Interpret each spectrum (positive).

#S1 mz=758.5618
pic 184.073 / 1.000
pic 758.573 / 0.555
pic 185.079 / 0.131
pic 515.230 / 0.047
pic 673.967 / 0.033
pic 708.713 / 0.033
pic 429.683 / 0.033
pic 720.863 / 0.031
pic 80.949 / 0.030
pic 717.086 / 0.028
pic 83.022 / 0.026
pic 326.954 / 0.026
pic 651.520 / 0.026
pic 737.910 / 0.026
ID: Likely the lipid PC 34:2 (C42H80NO8P, [M+H]+). This scan alone may not settle the call. Estimated probability 0.87. Eluted at 4.3 min.
Assigned peaks: 184.073 C5H15NO4P+ | 758.573 C42H81NO8P+ precursor

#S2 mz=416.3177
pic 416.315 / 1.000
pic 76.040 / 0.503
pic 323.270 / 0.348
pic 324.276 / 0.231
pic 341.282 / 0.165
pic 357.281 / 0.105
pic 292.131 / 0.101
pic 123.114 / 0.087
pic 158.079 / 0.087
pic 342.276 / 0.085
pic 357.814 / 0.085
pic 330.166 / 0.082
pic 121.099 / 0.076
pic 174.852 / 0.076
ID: The ion is C26H42NO3+. Eluted at 3.9 min.

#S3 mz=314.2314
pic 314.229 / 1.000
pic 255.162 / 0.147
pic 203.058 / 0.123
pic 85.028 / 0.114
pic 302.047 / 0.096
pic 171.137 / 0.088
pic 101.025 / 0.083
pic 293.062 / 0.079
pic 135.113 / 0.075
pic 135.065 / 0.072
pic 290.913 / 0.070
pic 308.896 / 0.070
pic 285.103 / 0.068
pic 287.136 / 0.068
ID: The ion is C17H32NO4+. This scan alone may not settle the call. Eluted at 3.3 min.

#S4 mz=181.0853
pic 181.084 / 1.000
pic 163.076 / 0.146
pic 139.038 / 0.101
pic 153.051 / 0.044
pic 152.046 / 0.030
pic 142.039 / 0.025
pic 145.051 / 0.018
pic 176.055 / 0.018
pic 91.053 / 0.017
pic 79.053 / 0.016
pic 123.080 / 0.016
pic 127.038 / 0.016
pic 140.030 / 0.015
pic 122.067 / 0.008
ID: Ion C10H13O3+, likely [M+H]+ of C10H12O3; structure open. Estimated probability 0.89. Eluted at 3.4 min.
Assigned peaks: 79.053 C6H7+ (loss of C4H6O3) | 91.053 C7H7+ (loss of C3H6O3) | 123.080 C8H11O+ (loss of C2H2O2) | 127.038 C6H7O3+ (loss of C4H6) | 139.038 C7H7O3+ (loss of C3H6) | 163.076 C10H11O2+ (loss of H2O) | 181.084 C10H13O3+ precursor

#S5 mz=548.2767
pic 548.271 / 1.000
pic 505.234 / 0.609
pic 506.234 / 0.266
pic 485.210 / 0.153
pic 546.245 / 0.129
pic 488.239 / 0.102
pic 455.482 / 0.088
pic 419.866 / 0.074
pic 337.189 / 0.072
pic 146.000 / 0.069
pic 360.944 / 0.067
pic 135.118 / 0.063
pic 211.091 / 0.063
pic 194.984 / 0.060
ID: A weak lead: LPE 22:6, C27H44NO7P, [M+Na]+. This ion alone may not settle the call. Estimated probability 0.67. Eluted at 4.2 min.
Assigned peaks: 135.118 C10H15+ | 146.000 C4H5NO3P+ | 505.234 C25H39NaO7P+ (loss of C2H5N) | 506.234 C24H38NNaO7P+ (loss of C3H6) | 548.271 C27H44NNaO7P+ precursor

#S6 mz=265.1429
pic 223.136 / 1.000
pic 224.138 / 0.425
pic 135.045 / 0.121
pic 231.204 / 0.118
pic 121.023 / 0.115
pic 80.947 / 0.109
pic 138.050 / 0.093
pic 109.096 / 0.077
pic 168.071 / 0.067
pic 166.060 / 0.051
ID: The ion is C15H21O4+. This scan alone may not settle the call. Much of the strong signal is not assigned to this ion. Eluted at 4.3 min.

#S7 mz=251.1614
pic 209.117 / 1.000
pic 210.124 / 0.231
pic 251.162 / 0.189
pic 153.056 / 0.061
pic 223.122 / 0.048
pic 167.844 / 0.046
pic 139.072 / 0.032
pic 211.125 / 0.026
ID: Ion formula probably C15H23O3+. Estimated probability 0.72. Eluted at 3.8 min.
Assigned peaks: 153.056 C8H9O3+ (loss of C7H14) | 209.117 C12H17O3+ (loss of C3H6) | 251.162 C15H23O3+ precursor

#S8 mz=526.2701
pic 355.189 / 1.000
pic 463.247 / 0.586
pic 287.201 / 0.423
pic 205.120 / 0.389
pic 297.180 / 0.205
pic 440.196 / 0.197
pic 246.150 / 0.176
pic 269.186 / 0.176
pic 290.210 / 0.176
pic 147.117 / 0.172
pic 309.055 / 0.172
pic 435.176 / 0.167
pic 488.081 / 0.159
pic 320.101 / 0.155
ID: Ion formula probably C26H40NO10+. This ion alone may not settle the call. Eluted at 3.8 min.

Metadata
Organism or sample type: Homo sapiens
Acquired on: maXis
Preparation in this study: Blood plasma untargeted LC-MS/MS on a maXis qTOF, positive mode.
Time: 005 min after dosing
Treatment: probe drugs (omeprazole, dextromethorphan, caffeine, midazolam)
Method: LC-MS/MS positive mode maXis
Material: blood plasma
Clinical group: before antibiotics
Project: INN - Drug Metabolism Blood
